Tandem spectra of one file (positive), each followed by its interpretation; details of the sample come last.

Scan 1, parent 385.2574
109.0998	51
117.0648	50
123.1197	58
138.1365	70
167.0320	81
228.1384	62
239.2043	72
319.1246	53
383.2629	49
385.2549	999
Ion formula probably C19H38NaO6+. This ion alone may not settle the call. Retention 5.9 min.

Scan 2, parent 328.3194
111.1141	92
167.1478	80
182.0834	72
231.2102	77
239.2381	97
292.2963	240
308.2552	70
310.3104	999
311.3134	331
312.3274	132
Losses from the precursor: H2O to 310.3104. C20H42NO2+; most likely C20H41NO2 as [M+H]+. No structure assigned. Confidence 0.82. Retention 6.0 min.

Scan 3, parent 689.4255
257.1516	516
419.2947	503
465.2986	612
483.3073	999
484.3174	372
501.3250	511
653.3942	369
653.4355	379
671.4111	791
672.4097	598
Losses from the precursor: H2O to 671.4111. Retention 6.0 min.

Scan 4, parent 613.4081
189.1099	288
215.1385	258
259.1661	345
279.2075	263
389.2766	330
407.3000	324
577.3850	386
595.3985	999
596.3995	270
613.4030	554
Losses from the precursor: H2O to 595.3985, 2 H2O to 577.3850. Retention 6.3 min.

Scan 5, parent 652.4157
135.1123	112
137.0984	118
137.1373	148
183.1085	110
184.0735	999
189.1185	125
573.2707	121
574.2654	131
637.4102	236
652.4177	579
Small ions: 135.1123 C5H15N2O2+. Retention 6.3 min.

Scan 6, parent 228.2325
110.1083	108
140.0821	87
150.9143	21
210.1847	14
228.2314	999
Ion formula probably C14H30NO+. Retention 6.4 min.

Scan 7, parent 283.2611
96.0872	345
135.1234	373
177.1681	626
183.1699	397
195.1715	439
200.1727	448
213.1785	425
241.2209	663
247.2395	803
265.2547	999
Losses from the precursor: 2 H2O to 247.2395. Retention 6.4 min.

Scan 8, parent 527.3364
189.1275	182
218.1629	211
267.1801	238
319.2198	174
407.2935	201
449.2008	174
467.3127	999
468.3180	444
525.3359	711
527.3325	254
Losses from the precursor: C2H4O2 to 467.3127. Ion formula probably C32H47O6+. Much of the strong signal is not assigned to this ion. Retention 6.4 min.

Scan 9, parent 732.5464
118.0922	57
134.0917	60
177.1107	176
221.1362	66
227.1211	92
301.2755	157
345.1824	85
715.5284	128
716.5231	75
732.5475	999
Ion formula probably C36H78NO13+. This scan alone may not settle the call. Retention 6.5 min.

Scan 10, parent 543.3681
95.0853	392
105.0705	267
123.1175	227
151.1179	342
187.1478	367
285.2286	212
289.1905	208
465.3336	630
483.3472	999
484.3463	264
Losses from the precursor: C2H4O2 to 483.3472. Ion formula probably C33H51O6+. Retention 6.5 min.

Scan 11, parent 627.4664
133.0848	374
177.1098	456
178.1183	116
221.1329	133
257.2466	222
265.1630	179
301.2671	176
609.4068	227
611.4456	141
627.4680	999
Ion formula probably C32H67O11+. This scan alone may not settle the call. Retention 6.6 min.

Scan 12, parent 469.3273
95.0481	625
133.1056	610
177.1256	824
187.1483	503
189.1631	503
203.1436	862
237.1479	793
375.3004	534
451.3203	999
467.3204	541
Ion formula probably C30H45O4+. This scan alone may not settle the call. Retention 6.7 min.

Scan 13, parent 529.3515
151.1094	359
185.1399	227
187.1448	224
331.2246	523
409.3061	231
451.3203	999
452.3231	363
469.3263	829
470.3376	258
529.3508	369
Ion formula probably C32H49O6+. Retention 6.7 min.

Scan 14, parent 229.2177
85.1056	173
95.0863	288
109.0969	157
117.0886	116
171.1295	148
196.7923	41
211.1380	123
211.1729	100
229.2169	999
Ion formula probably C14H29O2+. This scan alone may not settle the call. Retention 6.9 min.

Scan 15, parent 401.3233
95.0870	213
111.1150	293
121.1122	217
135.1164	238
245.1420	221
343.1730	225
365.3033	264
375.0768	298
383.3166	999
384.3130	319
Losses from the precursor: 2 H2O to 365.3033. Ion formula probably C23H45O5+. This scan alone may not settle the call. Retention 7.1 min.

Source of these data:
Sample origin: Homo sapiens
Mass spectrometer: maXis
Preparation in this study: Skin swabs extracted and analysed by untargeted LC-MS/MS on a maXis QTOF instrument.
Material: skin swab
Clinical group: psoriasis
Study: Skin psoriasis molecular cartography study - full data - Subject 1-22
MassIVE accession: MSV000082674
